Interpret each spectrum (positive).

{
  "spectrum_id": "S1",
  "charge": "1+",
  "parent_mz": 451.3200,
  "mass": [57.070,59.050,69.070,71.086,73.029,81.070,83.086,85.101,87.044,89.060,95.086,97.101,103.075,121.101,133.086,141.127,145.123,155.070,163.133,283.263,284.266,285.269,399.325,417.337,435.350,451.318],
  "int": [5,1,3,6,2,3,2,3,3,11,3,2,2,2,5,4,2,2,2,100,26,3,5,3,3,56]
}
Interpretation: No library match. Ranked ion formulas (unconfirmed): C30H43O3+, score 0.47. Small ions: 89.060 C4H9O2+, 71.086 C5H11+, 57.070 C4H9+. It comes off at 318 s.

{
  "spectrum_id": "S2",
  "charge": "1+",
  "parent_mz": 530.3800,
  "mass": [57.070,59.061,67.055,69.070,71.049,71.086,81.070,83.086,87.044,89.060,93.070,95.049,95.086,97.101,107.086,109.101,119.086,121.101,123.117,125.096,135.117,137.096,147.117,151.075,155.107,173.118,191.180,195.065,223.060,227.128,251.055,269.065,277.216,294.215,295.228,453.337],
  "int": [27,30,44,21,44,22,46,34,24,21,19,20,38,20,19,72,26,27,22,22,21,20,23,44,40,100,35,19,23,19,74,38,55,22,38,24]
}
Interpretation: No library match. Formula: undetermined. Small ions: 173.118 C9H17O3+, 155.107 C9H15O2+, 147.117 C11H15+, 135.117 C10H15+, 123.117 C9H15+, 121.101 C9H13+, 119.086 C9H11+, 109.101 C8H13+, 107.086 C8H11+, 97.101 C7H13+, 95.086 C7H11+, 95.049 C6H7O+, 93.070 C7H9+, 89.060 C4H9O2+, 87.044 C4H7O2+, 83.086 C6H11+, 81.070 C6H9+, 71.086 C5H11+, 71.049 C4H7O+, 69.070 C5H9+, 67.055 C5H7+, 59.061 C2H7N2+, 57.070 C4H9+. Often a marker: 89.060 (polyethylene glycol unit); isomers are possible. It comes off at 317 s.

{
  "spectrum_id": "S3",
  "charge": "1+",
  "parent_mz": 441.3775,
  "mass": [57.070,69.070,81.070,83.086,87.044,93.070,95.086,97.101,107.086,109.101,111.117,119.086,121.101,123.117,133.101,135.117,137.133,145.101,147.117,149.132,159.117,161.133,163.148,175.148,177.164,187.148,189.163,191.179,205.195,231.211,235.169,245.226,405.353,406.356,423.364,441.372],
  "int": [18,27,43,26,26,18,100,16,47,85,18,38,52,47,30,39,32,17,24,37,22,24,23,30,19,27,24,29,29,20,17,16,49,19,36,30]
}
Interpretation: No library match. Ranked ion formulas (unconfirmed): C27H53O2S+, score 0.25. Small ions: 163.148 C12H19+, 161.133 C12H17+, 159.117 C12H15+, 149.132 C11H17+, 147.117 C11H15+, 145.101 C11H13+, 137.133 C10H17+, 135.117 C10H15+, 133.101 C10H13+, 123.117 C9H15+, 121.101 C9H13+, 119.086 C9H11+, 111.117 C8H15+, 109.101 C8H13+, 107.086 C8H11+, 97.101 C7H13+, 95.086 C7H11+, 93.070 C7H9+, 87.044 C4H7O2+, 83.086 C6H11+, 81.070 C6H9+, 69.070 C5H9+, 57.070 C4H9+. It comes off at 318 s.

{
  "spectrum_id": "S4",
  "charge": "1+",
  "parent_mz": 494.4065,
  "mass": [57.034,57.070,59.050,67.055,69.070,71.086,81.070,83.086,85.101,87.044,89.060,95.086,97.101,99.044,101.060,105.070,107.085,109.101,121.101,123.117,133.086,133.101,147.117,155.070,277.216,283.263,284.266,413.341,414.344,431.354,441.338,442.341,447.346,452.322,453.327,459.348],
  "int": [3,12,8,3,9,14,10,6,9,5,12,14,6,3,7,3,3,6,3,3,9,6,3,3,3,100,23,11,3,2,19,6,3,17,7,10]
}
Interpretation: Composition C26H56NO7+; not identified further. A better scan would help confirm this. Much of the strong signal is not assigned to this ion. It comes off at 318 s.

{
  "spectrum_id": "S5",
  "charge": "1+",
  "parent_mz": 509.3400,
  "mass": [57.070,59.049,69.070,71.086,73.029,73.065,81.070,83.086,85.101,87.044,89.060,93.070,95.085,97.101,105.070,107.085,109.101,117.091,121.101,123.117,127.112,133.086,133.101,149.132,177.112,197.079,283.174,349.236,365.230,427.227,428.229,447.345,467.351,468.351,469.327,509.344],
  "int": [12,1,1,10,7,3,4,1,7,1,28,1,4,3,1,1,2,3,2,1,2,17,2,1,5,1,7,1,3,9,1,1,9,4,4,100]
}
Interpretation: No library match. Formula: undetermined. Small ions: 133.101 C10H13+, 121.101 C9H13+, 109.101 C8H13+, 107.085 C8H11+, 97.101 C7H13+, 95.085 C7H11+, 89.060 C4H9O2+, 85.101 C6H13+, 81.070 C6H9+, 73.065 C4H9O+, 73.029 C3H5O2+, 71.086 C5H11+, 57.070 C4H9+. Often a marker: 89.060 (polyethylene glycol unit); isomers are possible. It comes off at 317 s.

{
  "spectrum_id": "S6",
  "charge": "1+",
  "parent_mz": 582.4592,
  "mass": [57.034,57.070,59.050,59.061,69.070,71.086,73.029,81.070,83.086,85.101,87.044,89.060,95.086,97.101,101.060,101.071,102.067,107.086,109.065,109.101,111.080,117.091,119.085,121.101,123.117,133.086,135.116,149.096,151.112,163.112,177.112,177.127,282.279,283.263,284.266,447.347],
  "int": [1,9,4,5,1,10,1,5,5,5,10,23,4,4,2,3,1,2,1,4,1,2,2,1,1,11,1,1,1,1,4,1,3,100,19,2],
  "assignment": ["","C4H9+","C3H7O+","","","C5H11+","","C6H9+","C6H11+","C6H13+","C4H7O2+","C4H9O2+","","C7H13+","","","","","","","","","","","","C6H13O3+","","","","","","","","C18H35O2+","",""]
}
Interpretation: Likely CCCCCCCCCCCCCCCC(=O)OCCOCCOCCOCCOCCOCCOCCO or a close isomer (C30H60O9, [M+NH4]+). Estimated probability 0.71. It comes off at 316 s.
Candidates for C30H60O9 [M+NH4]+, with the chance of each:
- CCCCCCCCCCCCCCCC(=O)OCCOCCOCCOCCOCCOCCOCCO: 71%
- other: 29%

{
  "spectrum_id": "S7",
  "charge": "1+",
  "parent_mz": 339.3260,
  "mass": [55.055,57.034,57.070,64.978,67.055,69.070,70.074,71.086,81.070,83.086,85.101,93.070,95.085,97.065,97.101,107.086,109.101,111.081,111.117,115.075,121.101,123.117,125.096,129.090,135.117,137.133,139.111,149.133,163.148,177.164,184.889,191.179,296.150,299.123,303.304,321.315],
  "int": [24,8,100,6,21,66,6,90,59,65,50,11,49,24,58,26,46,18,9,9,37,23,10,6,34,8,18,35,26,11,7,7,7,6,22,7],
  "assignment": ["C4H7+","C3H5O+","C4H9+","","C5H7+","C5H9+","","C5H11+","C6H9+","C6H11+","C6H13+","C7H9+","C7H11+","C6H9O+","C7H13+","C8H11+","C8H13+","C7H11O+","C8H15+","C6H11O2+","C9H13+","C9H15+","C8H13O+","C7H13O2+","C10H15+","C10H17+","C9H15O+","C11H17+","C12H19+","C13H21+","","","","","C22H39+ loss of 2 H2O","C22H41O+ loss of H2O"]
}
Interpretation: [M+H-H2O]+ of C22H44O3; a weak lead is 8-hydroxydocosanoic acid, CCCCCCCCCCCCCCC(O)CCCCCCC(=O)O or something close to it. Estimated probability 0.51. It comes off at 317 s.

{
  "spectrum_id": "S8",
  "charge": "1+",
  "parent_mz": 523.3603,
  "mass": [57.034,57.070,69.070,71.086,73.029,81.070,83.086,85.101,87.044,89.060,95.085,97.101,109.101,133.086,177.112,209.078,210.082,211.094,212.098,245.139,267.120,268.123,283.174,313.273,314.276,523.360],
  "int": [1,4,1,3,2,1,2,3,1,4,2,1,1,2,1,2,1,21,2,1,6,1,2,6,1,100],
  "assignment": ["","C4H9+","C5H9+","C5H11+","C3H5O2+","C6H9+","C6H11+","C6H13+","C4H7O2+","","C7H11+","","C8H13+","","","C9H14NaO4+","","C9H16NaO4+","","","C12H20NaO5+","","C12H27O7+","C19H37O3+","","precursor"]
}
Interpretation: Ion formula probably C28H52NaO7+. It comes off at 320 s.

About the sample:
Organism: Homo sapiens
MS platform: Q Exactive
Method: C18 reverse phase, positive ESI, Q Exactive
Time: day 2
Material: feces
Extract: ethanol-water (9:1)
